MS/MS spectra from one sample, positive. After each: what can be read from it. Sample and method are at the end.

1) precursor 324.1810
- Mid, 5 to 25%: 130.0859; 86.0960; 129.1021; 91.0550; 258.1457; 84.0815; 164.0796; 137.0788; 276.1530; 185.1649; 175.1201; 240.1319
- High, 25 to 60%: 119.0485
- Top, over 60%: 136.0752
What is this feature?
Formula candidates: C17H26NO5+ 0.55. Under C17H26NO5+: fragment formulas: 136.0752 C8H10NO+, 130.0859 C6H12NO2+, 119.0485 C8H7O+, 91.0550 C7H7+, 86.0960 C5H12N+, 84.0815 C5H10N+. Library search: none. Elutes at 2.6 min.

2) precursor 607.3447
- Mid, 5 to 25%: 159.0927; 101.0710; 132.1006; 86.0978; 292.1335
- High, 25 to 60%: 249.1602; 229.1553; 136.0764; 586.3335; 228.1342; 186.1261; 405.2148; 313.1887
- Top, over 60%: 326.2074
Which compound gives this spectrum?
By mass alone: 101.0710 C4H9N2O+. No formula scored well. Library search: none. Elutes at 3.3 min.

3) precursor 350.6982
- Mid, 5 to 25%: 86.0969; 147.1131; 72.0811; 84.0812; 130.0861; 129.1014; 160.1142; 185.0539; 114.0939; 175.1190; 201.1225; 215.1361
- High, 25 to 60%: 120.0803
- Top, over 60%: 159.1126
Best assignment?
By mass alone: 147.1131 C6H15N2O2+, 130.0861 C6H12NO2+, 120.0803 C8H10N+, 86.0969 C5H12N+, 84.0812 C5H10N+, 72.0811 C4H10N+. Often a marker: 120.0803 (phenylalanine immonium), 86.0969 (leucine or isoleucine immonium); isomers are possible. No formula scored well. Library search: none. Elutes at 3.0 min.

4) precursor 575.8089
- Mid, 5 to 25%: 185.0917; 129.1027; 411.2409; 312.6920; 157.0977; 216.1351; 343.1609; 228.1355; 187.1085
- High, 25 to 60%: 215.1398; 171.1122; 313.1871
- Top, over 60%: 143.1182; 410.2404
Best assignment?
By mass alone: 157.0977 C7H13N2O2+, 143.1182 C7H15N2O+, 129.1027 C6H13N2O+. No formula scored well. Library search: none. Elutes at 3.0 min.

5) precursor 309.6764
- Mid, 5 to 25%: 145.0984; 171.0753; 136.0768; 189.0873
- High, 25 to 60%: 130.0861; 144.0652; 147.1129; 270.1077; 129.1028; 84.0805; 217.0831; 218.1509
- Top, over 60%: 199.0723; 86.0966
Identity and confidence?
By mass alone: 86.0966 C5H12N+, 84.0805 C5H10N+. Often a marker: 86.0966 (leucine or isoleucine immonium), 84.0805 (lysine or pipecolate immonium); isomers are possible. No formula scored well. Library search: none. Elutes at 0.5 min.

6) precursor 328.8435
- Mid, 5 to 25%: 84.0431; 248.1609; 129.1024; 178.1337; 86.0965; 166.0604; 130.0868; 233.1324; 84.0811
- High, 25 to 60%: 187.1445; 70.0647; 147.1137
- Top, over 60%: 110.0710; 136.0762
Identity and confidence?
By mass alone: 110.0710 C5H8N3+, 86.0965 C5H12N+, 84.0811 C5H10N+, 70.0647 C4H8N+. Often a marker: 110.0710 (histidine immonium), 86.0965 (leucine or isoleucine immonium), 70.0647 (proline immonium); isomers are possible. No formula scored well. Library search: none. Elutes at 2.6 min.

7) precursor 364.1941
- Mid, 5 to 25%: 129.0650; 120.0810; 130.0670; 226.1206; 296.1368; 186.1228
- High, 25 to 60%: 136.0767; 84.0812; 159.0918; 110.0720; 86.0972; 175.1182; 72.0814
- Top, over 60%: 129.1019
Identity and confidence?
By mass alone: 159.0918 C10H11N2+, 129.1019 C6H13N2O+, 120.0810 C8H10N+, 84.0812 C5H10N+. Often a marker: 159.0918 (tryptophan immonium), 120.0810 (phenylalanine immonium), 84.0812 (lysine or pipecolate immonium); isomers are possible. No formula scored well. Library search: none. Elutes at 3.1 min.

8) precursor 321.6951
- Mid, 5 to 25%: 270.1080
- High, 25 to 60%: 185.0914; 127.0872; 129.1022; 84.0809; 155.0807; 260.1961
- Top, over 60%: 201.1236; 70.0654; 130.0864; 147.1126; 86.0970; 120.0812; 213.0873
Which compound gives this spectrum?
By mass alone: 120.0812 C8H10N+, 84.0809 C5H10N+, 70.0654 C4H8N+. Often a marker: 120.0812 (phenylalanine immonium), 84.0809 (lysine or pipecolate immonium), 70.0654 (proline immonium); isomers are possible. No formula scored well. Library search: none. Elutes at 2.8 min.

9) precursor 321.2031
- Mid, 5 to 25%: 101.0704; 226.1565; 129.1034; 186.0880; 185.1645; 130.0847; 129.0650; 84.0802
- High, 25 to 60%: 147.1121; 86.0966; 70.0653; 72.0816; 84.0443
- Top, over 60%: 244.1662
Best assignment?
By mass alone: 86.0966 C5H12N+, 84.0443 C4H6NO+, 70.0653 C4H8N+. Often a marker: 86.0966 (leucine or isoleucine immonium), 84.0443 (glutamate or glutamine fragment), 70.0653 (proline immonium); isomers are possible. No formula scored well. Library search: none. Elutes at 2.3 min.

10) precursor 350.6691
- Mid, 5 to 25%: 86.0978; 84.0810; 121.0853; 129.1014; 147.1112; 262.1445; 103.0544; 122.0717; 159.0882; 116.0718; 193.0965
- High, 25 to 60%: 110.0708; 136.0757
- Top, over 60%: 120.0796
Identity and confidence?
By mass alone: 136.0757 C8H10NO+, 122.0717 C6H8N3+, 110.0708 C5H8N3+, 103.0544 C8H7+, 84.0810 C5H10N+. Often a marker: 136.0757 (tyrosine immonium), 110.0708 (histidine immonium); isomers are possible. No formula scored well. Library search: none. Elutes at 2.9 min.

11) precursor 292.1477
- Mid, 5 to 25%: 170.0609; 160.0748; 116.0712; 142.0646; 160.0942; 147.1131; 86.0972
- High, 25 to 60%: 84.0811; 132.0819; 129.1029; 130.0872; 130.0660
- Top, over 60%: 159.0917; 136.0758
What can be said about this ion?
By mass alone: 159.0917 C10H11N2+, 147.1131 C6H15N2O2+, 142.0646 C10H8N+, 136.0758 C8H10NO+, 84.0811 C5H10N+. Often a marker: 159.0917 (tryptophan immonium), 136.0758 (tyrosine immonium), 84.0811 (lysine or pipecolate immonium); isomers are possible. No formula scored well. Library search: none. Elutes at 2.7 min.

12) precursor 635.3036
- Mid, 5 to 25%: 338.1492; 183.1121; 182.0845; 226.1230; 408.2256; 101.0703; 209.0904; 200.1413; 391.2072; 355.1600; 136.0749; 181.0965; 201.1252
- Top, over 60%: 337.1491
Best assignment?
[M+H]+ of C29H42N6O10; a weak lead is CC(C)C(NC(=O)C(CCC(N)=O)NC(=O)C1CCCN1C(=O)C(N)CCC(=O)O)C(=O)NC(Cc1ccc(O)cc1)C(=O)O or something close to it. Estimated probability 0.60. Elutes at 2.9 min.
Ranked candidates for C29H42N6O10 [M+H]+: 60% CC(C)C(NC(=O)C(CCC(N)=O)NC(=O)C1CCCN1C(=O)C(N)CCC(=O)O)C(=O)NC(Cc1ccc(O)cc1)C(=O)O; 40% not listed
Annotated peaks: 391.2072 = C17H31N2O8+; 355.1600 = C14H27O10+; 338.1492 = C19H20N3O3+; 337.1491 = C14H25O9+; 226.1230 = C15H16NO+; 209.0904 = C8H11N5O2+•; 201.1252 = C12H15N3+•; 183.1121 = C9H15N2O2+; 182.0845 = C12H10N2+•; 181.0965 = C9H13N2O2+; 136.0749 = C8H10NO+; 101.0703 = C4H9N2O+

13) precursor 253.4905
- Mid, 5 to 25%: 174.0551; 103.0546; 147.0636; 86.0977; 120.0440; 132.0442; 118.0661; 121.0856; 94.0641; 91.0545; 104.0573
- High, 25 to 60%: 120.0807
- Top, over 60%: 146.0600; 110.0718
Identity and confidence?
No formula scored well. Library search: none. Elutes at 3.0 min.

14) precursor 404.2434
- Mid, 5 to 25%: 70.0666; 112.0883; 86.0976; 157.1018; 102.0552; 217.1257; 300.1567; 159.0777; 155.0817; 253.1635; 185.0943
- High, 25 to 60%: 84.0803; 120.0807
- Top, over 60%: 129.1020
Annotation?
By mass alone: 155.0817 C7H11N2O2+, 129.1020 C6H13N2O+, 120.0807 C8H10N+, 102.0552 C4H8NO2+, 84.0803 C5H10N+. Often a marker: 120.0807 (phenylalanine immonium), 84.0803 (lysine or pipecolate immonium); isomers are possible. No formula scored well. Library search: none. Elutes at 3.0 min.

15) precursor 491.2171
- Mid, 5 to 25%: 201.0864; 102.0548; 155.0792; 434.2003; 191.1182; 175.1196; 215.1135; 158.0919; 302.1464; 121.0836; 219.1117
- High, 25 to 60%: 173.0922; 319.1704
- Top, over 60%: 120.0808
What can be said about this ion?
Tentative composition C20H35N4O8S+. The call may need more than this one scan. Estimated probability 0.62. Elutes at 2.5 min.
Annotated peaks: 319.1704 = C17H25N3OS+•; 302.1464 = C13H22N2O6+•; 215.1135 = C8H15N4O3+; 201.0864 = C8H13N2O4+; 191.1182 = C11H15N2O+; 175.1196 = C6H15N4O2+; 173.0922 = C7H13N2O3+; 158.0919 = C6H12N3O2+; 120.0808 = C8H10N+; 102.0548 = C4H8NO2+

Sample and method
Sample origin: Acinonyx jubatus
Acquired on: maXis
Material: feces
Extract: 50% methanol
Treatment: diet transition phase 2
Method: C18 UHPLC, maXis Q-TOF, positive mode
Study: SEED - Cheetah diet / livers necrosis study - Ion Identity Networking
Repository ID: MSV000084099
